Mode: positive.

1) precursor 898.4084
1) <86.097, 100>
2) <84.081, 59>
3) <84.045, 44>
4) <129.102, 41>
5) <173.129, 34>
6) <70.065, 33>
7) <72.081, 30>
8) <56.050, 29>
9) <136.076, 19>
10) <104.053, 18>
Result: Small ions: 173.129 C8H17N2O2+, 136.076 C8H10NO+, 129.102 C6H13N2O+, 86.097 C5H12N+, 84.081 C5H10N+, 84.045 C4H6NO+, 72.081 C4H10N+, 70.065 C4H8N+, 56.050 C3H6N+. RT = 4.6 min

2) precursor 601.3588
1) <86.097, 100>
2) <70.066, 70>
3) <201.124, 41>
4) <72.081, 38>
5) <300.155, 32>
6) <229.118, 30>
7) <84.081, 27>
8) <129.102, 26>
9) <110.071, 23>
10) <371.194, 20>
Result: Ion formula probably C27H49N6O9+. A better scan would help confirm this. RT = 3.3 min.
Fragment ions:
  70.066 = C4H8N+
  72.081 = C4H10N+
  84.081 = C5H10N+
  86.097 = C5H12N+
  110.071 = C5H8N3+
  129.102 = C6H13N2O+
  201.124 = C9H17N2O3+
  229.118 = C10H17N2O4+
  300.155 = C13H22N3O5+
  371.194 = C16H27N4O6+

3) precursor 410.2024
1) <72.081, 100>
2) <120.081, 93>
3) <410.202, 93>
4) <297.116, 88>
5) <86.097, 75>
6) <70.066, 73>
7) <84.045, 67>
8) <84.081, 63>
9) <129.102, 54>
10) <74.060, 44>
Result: Ion formula probably C16H29N5NaO6+. Another ion of the same compound would help confirm this. RT = 1.0 min.
Fragment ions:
  70.066 = C4H8N+
  72.081 = C4H10N+
  74.060 = C3H8NO+
  84.045 = C4H6NO+
  84.081 = C5H10N+
  86.097 = C5H12N+
  120.081 = C8H10N+
  129.102 = C6H13N2O+
  297.116 = C10H18N4NaO5+
  410.202 = precursor

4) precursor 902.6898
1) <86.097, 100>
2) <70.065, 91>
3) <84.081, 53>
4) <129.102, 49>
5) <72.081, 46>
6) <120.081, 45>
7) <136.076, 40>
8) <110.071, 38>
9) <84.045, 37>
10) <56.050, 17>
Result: Small ions: 136.076 C8H10NO+, 129.102 C6H13N2O+, 120.081 C8H10N+, 110.071 C5H8N3+, 86.097 C5H12N+, 84.081 C5H10N+, 84.045 C4H6NO+, 72.081 C4H10N+, 70.065 C4H8N+, 56.050 C3H6N+. RT = 4.5 min

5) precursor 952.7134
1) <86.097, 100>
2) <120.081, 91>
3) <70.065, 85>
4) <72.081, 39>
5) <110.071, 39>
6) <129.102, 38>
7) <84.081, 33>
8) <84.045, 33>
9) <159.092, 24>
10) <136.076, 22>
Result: Small ions: 159.092 C10H11N2+, 136.076 C8H10NO+, 129.102 C6H13N2O+, 120.081 C8H10N+, 110.071 C5H8N3+, 86.097 C5H12N+, 84.081 C5H10N+, 84.045 C4H6NO+, 72.081 C4H10N+, 70.065 C4H8N+. RT = 4.5 min

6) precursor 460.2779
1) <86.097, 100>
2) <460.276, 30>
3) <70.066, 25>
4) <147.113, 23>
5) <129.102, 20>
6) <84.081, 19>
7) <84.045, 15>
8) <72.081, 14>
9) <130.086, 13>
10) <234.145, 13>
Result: Likely formula C20H37N5O7 ([M+H]+, ion C20H38N5O7+). A better scan would help confirm this. RT = 0.8 min.
Fragment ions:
  70.066 = C4H8N+
  72.081 = C4H10N+
  84.045 = C4H6NO+
  84.081 = C5H10N+
  86.097 = C5H12N+
  129.102 = C6H13N2O+
  130.086 = C6H12NO2+
  147.113 = C6H15N2O2+
  234.145 = C9H20N3O4+
  460.276 = precursor

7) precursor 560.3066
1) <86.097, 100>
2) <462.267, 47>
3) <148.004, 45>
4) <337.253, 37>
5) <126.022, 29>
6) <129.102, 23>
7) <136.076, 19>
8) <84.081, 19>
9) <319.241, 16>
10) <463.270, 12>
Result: Small ions: 136.076 C8H10NO+, 129.102 C6H13N2O+, 86.097 C5H12N+, 84.081 C5H10N+. RT = 4.3 min

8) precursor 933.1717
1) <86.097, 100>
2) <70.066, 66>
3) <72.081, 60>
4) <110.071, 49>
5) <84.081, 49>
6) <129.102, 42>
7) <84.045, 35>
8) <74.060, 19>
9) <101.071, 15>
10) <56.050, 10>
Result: Small ions: 129.102 C6H13N2O+, 110.071 C5H8N3+, 101.071 C4H9N2O+, 86.097 C5H12N+, 84.081 C5H10N+, 84.045 C4H6NO+, 74.060 C3H8NO+, 72.081 C4H10N+, 70.066 C4H8N+, 56.050 C3H6N+. RT = 3.5 min

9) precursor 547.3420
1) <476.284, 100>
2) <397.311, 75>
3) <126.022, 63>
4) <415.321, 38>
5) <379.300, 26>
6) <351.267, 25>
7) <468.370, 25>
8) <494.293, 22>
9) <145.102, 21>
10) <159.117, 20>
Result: Likely formula C27H47NO7S ([M+NH4]+, ion C27H51N2O7S+). Likely class: Steroids and steroid derivatives. RT = 4.4 min.
Fragment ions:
  126.022 = C2H8NO3S+
  145.102 = C11H13+
  159.117 = C12H15+
  379.300 = C19H43N2O3S+
  468.370 = C27H50NO5+ loss of HNO2S
  476.284 = C27H42NO4S+ loss of H9NO3
  494.293 = C27H44NO5S+ loss of 2 H2O + NH3
Structure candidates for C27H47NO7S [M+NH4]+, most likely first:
  CC(CCCC(=O)NCCS(=O)(=O)O)C1CCC2C3C(O)CC4CC(O)CCC4(C)C3CC(O)C12C (in silico): 0.12
  none of these: 0.88

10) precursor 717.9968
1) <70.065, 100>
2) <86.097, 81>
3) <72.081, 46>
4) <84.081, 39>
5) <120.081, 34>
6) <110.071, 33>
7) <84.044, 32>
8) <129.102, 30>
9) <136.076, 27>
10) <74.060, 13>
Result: Small ions: 136.076 C8H10NO+, 129.102 C6H13N2O+, 120.081 C8H10N+, 110.071 C5H8N3+, 86.097 C5H12N+, 84.081 C5H10N+, 84.044 C4H6NO+, 74.060 C3H8NO+, 72.081 C4H10N+, 70.065 C4H8N+. RT = 4.5 min

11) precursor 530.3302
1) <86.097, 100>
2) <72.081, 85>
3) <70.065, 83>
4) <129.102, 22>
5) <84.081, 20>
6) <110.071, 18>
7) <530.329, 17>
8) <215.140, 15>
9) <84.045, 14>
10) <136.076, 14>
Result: Ion formula probably C23H44N7O7+. RT = 2.7 min.
Fragment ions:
  70.065 = C4H8N+
  72.081 = C4H10N+
  84.045 = C4H6NO+
  84.081 = C5H10N+
  86.097 = C5H12N+
  110.071 = C5H8N3+
  129.102 = C6H13N2O+
  136.076 = C8H10NO+
  215.140 = C10H19N2O3+
  530.329 = precursor

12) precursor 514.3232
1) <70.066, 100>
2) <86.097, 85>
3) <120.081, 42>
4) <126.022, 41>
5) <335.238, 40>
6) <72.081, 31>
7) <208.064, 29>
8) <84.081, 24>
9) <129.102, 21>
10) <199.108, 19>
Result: Ion formula probably C24H44N5O7+. This spectrum alone may not be enough to confirm it. RT = 3.0 min.
Fragment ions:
  70.066 = C4H8N+
  72.081 = C4H10N+
  84.081 = C5H10N+
  86.097 = C5H12N+
  120.081 = C8H10N+
  129.102 = C6H13N2O+
  199.108 = C9H15N2O3+
  208.064 = C13H8N2O+•
  335.238 = C22H29N3+•

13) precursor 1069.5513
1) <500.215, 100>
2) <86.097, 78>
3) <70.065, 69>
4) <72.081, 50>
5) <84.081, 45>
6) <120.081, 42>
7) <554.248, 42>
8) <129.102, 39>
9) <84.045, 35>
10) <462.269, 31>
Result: Ion formula probably C52H90KN2O14S2+. Another ion of the same compound would help confirm this. RT = 4.2 min.
Fragment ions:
  70.065 = C4H8N+
  72.081 = C4H10N+
  84.045 = C4H6NO+
  84.081 = C5H10N+
  86.097 = C5H12N+
  120.081 = C8H10N+
  129.102 = C6H13N2O+

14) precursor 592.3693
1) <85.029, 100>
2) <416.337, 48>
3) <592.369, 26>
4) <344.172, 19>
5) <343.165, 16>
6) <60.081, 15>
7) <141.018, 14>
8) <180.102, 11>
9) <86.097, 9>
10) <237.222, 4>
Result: Likely formula C29H53NO11 ([M+H]+, ion C29H54NO11+). Likely class: Fatty Acyls. RT = 4.5 min.
Fragment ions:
  60.081 = C3H10N+
  85.029 = C4H5O2+
  86.097 = C5H12N+
  141.018 = C6H5O4+
  180.102 = C10H14NO2+
  237.222 = C16H29O+
  343.165 = C16H25NO7+•
  344.172 = C16H26NO7+
  416.337 = C23H46NO5+
  592.369 = precursor
Structure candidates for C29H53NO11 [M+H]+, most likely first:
  C[N+](C)(C)CC(CC(=O)[O-])OC(=O)CCCCCCCCCCCCCCCOC1OC(C(=O)O)C(O)C(O)C1O (in silico): 0.17
  none of these: 0.83

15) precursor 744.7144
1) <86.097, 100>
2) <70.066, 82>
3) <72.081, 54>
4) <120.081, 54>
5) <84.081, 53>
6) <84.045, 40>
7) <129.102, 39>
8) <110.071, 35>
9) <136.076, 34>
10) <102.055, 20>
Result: Small ions: 136.076 C8H10NO+, 129.102 C6H13N2O+, 120.081 C8H10N+, 110.071 C5H8N3+, 102.055 C4H8NO2+, 86.097 C5H12N+, 84.081 C5H10N+, 84.045 C4H6NO+, 72.081 C4H10N+, 70.066 C4H8N+. RT = 4.5 min
